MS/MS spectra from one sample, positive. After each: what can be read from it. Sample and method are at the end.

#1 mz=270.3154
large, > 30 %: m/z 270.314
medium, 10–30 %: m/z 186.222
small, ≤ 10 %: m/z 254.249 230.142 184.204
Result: Composition C18H40N+; not identified further. RT = 11.1 min

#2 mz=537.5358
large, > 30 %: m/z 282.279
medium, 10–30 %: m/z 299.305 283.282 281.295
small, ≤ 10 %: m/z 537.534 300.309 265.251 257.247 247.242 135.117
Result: [M+H]+ of C34H68N2O2; a weak lead is N-[2-(hexadecanoylamino)ethyl]hexadecanamide, CCCCCCCCCCCCCCCC(=O)NCCNC(=O)CCCCCCCCCCCCCCC or something close to it. Confidence 0.67. RT = 11.4 min.
Possible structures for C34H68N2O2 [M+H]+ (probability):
N-[2-(hexadecanoylamino)ethyl]hexadecanamide, CCCCCCCCCCCCCCCC(=O)NCCNC(=O)CCCCCCCCCCCCCCC (0.67)
none of these (0.33)
Peaks:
537.534 = precursor
299.305 = C18H39N2O+
282.279 = C18H36NO+
281.295 = C18H37N2+
265.251 = C18H33O+
257.247 = C16H33O2+

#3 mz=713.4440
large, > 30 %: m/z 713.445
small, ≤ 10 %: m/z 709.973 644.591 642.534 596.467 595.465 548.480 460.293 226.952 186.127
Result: Ion formula probably C37H62N4NaO8+. This scan alone may not settle the call. RT = 11.0 min

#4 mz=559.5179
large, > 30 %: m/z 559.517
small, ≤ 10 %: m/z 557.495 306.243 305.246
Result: [M+Na]+ of C34H68N2O2; a weak lead is N-[2-(hexadecanoylamino)ethyl]hexadecanamide, CCCCCCCCCCCCCCCC(=O)NCCNC(=O)CCCCCCCCCCCCCCC or something close to it. This ion alone may not settle the call. Confidence 0.62. RT = 11.4 min.
Peaks:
559.517 = precursor
305.246 = C20H33O2+

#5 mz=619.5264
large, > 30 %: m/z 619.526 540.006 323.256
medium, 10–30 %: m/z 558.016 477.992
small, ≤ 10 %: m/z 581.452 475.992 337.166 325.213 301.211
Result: Ion formula probably C37H72NaO5+. This ion alone may not settle the call. RT = 10.9 min

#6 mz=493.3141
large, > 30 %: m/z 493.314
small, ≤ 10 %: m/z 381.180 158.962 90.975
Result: Ion formula probably C26H46NaO7+. This ion alone may not settle the call. RT = 11.0 min

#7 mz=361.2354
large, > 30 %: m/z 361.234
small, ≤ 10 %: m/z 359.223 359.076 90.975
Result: Ion formula probably C20H34NaO4+. This scan alone may not settle the call. RT = 11.1 min

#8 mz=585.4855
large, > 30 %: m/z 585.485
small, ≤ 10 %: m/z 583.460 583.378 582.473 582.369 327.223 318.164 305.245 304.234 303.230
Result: Composition C36H66NaO4+; not identified further. RT = 10.9 min

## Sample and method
Organism: Homo sapiens
Mass spectrometer: maXis
Preparation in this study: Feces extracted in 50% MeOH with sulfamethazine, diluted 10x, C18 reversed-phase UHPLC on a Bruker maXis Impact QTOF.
Sample metadata: method: C18 RP-UHPLC, Bruker maXis Impact; extract: 50% methanol; clinical group: HIV infection with opioid and methamphetamine addiction; treatment: no buffer; material: feces
Study: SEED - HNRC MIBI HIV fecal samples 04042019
Keywords: CMI, SEED, HIV, fecal, Human
